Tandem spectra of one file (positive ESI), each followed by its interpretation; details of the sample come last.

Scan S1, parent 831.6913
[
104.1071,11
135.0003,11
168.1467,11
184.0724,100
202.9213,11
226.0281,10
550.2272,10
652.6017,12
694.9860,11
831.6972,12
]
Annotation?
Tentatively the lipid SM 42:1;O3 (C47H95N2O7P, [M+H]+). Eluted at 6.5 min.
Annotated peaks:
- m/z 104.1071 C5H14NO+
- m/z 652.6017 C44H78NO2+
- m/z 831.6972 C47H96N2O7P+ precursor

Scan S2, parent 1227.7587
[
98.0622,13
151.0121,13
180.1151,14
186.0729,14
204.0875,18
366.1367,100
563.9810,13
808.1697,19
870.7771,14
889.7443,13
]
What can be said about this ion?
Ion formula probably C60H111N2O23+. Eluted at 6.8 min.
Annotated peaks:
- m/z 204.0875 C8H14NO5+
- m/z 366.1367 C14H24NO10+
- m/z 870.7771 C52H104NO8+
Candidates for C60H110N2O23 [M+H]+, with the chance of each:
- Gb4Cer d18:1/16:0, CCCCCCCCCCCCCC=CC(O)C(COC1OC(CO)C(OC2OC(CO)C(OC3OC(CO)C(O)C(OC4OC(CO)C(O)C(O)C4NC(C)=O)C3O)C(O)C2O)C(O)C1O)NC(=O)CCCCCCCCCCCCCCC 15%
- GA1 d18:1/16:0, CCCCCCCCCCCCCC=CC(O)C(COC1OC(CO)C(OC2OC(CO)C(OC3OC(CO)C(O)C(OC4OC(CO)C(O)C(O)C4O)C3NC(C)=O)C(O)C2O)C(O)C1O)NC(=O)CCCCCCCCCCCCCCC 8%
- iGb4Cer d18:0/16:1, CCCCCCCCCC=CCCCCC(=O)NC(COC1OC(CO)C(OC2OC(CO)C(O)C(OC3OC(CO)C(O)C(OC4OC(CO)C(O)C(O)C4NC(C)=O)C3O)C2O)C(O)C1O)C(O)CCCCCCCCCCCCCCC 8%
- GA1 d20:1/14:0, CCCCCCCCCCCCCCCC=CC(O)C(COC1OC(CO)C(OC2OC(CO)C(OC3OC(CO)C(O)C(OC4OC(CO)C(O)C(O)C4O)C3NC(C)=O)C(O)C2O)C(O)C1O)NC(=O)CCCCCCCCCCCCC 4%
- other 65%

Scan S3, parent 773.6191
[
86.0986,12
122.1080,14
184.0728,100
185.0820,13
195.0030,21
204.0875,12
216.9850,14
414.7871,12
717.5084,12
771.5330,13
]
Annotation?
Ion formula probably C43H86N2O7P+. Eluted at 7.4 min.

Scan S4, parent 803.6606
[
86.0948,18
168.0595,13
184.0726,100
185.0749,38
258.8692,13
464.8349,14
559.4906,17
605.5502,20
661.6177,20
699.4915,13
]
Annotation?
Ion formula probably C45H92N2O7P+. Eluted at 7.6 min.

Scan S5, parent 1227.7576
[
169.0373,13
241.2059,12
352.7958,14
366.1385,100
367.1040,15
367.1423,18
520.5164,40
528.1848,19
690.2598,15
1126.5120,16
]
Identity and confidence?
Ion formula probably C60H111N2O23+. Eluted at 7.4 min.
Annotated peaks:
- m/z 366.1385 C14H24NO10+
Candidates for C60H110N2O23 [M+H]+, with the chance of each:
- Gb4Cer d18:1/16:0, CCCCCCCCCCCCCC=CC(O)C(COC1OC(CO)C(OC2OC(CO)C(OC3OC(CO)C(O)C(OC4OC(CO)C(O)C(O)C4NC(C)=O)C3O)C(O)C2O)C(O)C1O)NC(=O)CCCCCCCCCCCCCCC 19%
- Gb4Cer d18:0/16:1, CCCCCCC=CCCCCCCCC(=O)NC(COC1OC(CO)C(OC2OC(CO)C(OC3OC(CO)C(O)C(OC4OC(CO)C(O)C(O)C4NC(C)=O)C3O)C(O)C2O)C(O)C1O)C(O)CCCCCCCCCCCCCCC 10%
- GA1 d18:1/16:0, CCCCCCCCCCCCCC=CC(O)C(COC1OC(CO)C(OC2OC(CO)C(OC3OC(CO)C(O)C(OC4OC(CO)C(O)C(O)C4O)C3NC(C)=O)C(O)C2O)C(O)C1O)NC(=O)CCCCCCCCCCCCCCC 5%
- iGb4Cer d18:1/16:0, CCCCCCCCCCCCCC=CC(O)C(COC1OC(CO)C(OC2OC(CO)C(O)C(OC3OC(CO)C(O)C(OC4OC(CO)C(O)C(O)C4NC(C)=O)C3O)C2O)C(O)C1O)NC(=O)CCCCCCCCCCCCCCC 4%
- other 62%

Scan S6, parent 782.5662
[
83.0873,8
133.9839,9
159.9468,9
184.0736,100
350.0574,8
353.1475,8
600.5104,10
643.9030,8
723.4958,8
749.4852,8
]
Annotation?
Probably PC 36:4, C44H80NO8P, as [M+H]+. Eluted at 7.4 min.
Annotated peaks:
- m/z 353.1475 C18H26O5P+
- m/z 723.4958 C41H72O8P+

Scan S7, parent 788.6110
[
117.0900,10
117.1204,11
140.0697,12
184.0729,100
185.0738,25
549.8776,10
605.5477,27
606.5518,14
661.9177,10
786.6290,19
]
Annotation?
Tentatively the lipid PC 36:1 (C44H86NO8P, [M+H]+). Eluted at 6.5 min.
Annotated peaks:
- m/z 117.0900 C6H13O2+
- m/z 140.0697 C7H10NO2+
- m/z 605.5477 C39H73O4+
- m/z 606.5518 C35H77NO4P+

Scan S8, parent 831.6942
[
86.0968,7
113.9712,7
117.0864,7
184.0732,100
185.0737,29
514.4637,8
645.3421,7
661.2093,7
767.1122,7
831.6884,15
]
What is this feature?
Ion formula probably C47H96N2O7P+. Eluted at 7.0 min.
Annotated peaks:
- m/z 86.0968 C5H12N+
- m/z 831.6884 C47H96N2O7P+ precursor

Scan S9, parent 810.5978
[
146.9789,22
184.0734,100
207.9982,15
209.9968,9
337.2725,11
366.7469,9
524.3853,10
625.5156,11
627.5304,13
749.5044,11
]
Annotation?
Probably PC 38:4, C46H84NO8P, as [M+H]+. Eluted at 7.7 min.
Annotated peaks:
- m/z 207.9982 C5H7NO6P+
- m/z 337.2725 C21H37O3+
- m/z 524.3853 C30H55NO4P+
- m/z 627.5304 C41H71O4+

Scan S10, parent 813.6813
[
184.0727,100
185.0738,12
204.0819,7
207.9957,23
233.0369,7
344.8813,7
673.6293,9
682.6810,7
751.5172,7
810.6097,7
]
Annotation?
Probably SM 42:2;O2, C47H93N2O6P, as [M+H]+. Eluted at 7.6 min.
Annotated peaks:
- m/z 204.0819 C15H10N+

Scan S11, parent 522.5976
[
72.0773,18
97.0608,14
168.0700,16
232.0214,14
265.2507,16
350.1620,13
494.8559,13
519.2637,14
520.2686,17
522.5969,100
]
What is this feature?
Ion formula probably C36H76N+. Some main peaks are unassigned, so the spectrum may be mixed. Eluted at 8.4 min.

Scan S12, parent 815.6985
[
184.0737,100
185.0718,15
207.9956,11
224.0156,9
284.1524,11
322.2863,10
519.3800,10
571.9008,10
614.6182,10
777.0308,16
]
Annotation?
Probably SM 42:1;O2, C47H95N2O6P, as [M+H]+. Eluted at 6.8 min.
Annotated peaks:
- m/z 519.3800 C28H56O6P+
- m/z 614.6182 C42H80NO+

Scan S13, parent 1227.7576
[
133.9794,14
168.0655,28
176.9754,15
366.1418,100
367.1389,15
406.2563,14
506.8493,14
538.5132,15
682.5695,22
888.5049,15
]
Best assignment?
Ion formula probably C60H111N2O23+. Class: Sphingolipids. Eluted at 8.0 min.
Annotated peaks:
- m/z 168.0655 C8H10NO3+
- m/z 367.1389 C18H23O8+
- m/z 406.2563 C23H36NO5+

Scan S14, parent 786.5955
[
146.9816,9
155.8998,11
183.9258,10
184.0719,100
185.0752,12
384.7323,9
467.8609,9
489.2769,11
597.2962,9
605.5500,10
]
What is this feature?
Composition C44H85NO8P+; not identified further. Class: Glycerophospholipids. This scan alone may not settle the call. Eluted at 6.6 min.
Annotated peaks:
- m/z 605.5500 C39H73O4+

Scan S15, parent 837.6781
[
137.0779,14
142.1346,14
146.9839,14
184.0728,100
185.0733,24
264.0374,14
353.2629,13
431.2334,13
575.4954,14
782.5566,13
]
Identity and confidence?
Ion formula probably C49H94N2O6P+. This scan alone may not settle the call. Eluted at 8.4 min.

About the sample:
Acquired on: maXis
Run type: blank
Study: 3D WinCF Tubes
